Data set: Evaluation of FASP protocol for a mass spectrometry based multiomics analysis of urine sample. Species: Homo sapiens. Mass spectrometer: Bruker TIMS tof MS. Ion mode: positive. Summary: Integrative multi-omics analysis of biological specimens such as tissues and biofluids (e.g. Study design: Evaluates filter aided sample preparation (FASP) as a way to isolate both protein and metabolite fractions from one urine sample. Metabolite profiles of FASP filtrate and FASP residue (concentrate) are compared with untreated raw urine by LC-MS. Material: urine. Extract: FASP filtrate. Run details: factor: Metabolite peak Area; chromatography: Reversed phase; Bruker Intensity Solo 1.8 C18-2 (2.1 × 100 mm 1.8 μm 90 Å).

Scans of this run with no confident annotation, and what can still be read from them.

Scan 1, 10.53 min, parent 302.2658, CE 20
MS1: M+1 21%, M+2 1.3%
41.0380 33 C3H5+
43.0540 20 C3H7+
45.0331 17 C2H5O+
55.0542 16 C4H7+
55.0601 15
57.0689 22 C4H9+
60.0804 15 C3H10N+
71.0483 27 C4H7O+
88.0736 11 C4H10NO+
89.0765 13
91.0537 12 C7H7+
95.0839 16 C7H11+
107.0837 22 C8H11+
109.0983 14
121.0937 13
123.0420 13
135.1148 12 C10H15+
147.1173 14 C11H15+
147.1290 11
163.0750 12
165.0879 14
173.1316 12
175.1458 31
213.1635 12
223.0960 17
242.2458 88 C15H32NO+ (loss of C2H4O2)
284.2417 18
302.2674 100 precursor
Best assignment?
Tentatively 3-[dodecyl(2-hydroxyethyl)amino]propanoic acid, CCCCCCCCCCCCN(CCO)CCC(=O)O or a related isomer (C17H35NO3, [M+H]+). This scan alone may not settle the call.
Ranked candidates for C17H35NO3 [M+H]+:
- 3-[dodecyl(2-hydroxyethyl)amino]propanoic acid, CCCCCCCCCCCCN(CCO)CCC(=O)O (0.58)
- none of these (0.42)

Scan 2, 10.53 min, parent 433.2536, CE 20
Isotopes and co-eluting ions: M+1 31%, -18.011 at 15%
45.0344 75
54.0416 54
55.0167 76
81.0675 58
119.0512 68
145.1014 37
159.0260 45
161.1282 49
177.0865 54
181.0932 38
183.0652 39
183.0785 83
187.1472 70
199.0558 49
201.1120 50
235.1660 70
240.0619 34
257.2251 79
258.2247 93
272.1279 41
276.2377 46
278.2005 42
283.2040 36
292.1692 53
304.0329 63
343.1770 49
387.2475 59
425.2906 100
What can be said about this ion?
Ion formula C25H37O6+; adduct and structure open. This scan alone may not settle the call.

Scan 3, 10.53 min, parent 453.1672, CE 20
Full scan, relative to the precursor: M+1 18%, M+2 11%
59.0497 80 C3H7O+
81.0693 69 C6H9+
107.0866 69 C8H11+
115.9645 23
138.8955 15
147.1158 87 C11H15+
149.0592 57 C9H9O2+
175.1463 80
188.8003 15
191.1099 77
194.2467 15
207.1734 62 C14H23O+
249.9471 15
257.2253 54
258.2245 61
277.1412 100
277.1843 56
278.1411 85
279.1581 66
281.0918 71
315.1827 15
349.8177 15
387.9957 15
413.4075 15
453.1716 85 precursor
Identity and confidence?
Best ion formula, uncertain: C20H30NaO10+. This scan alone may not settle the call.
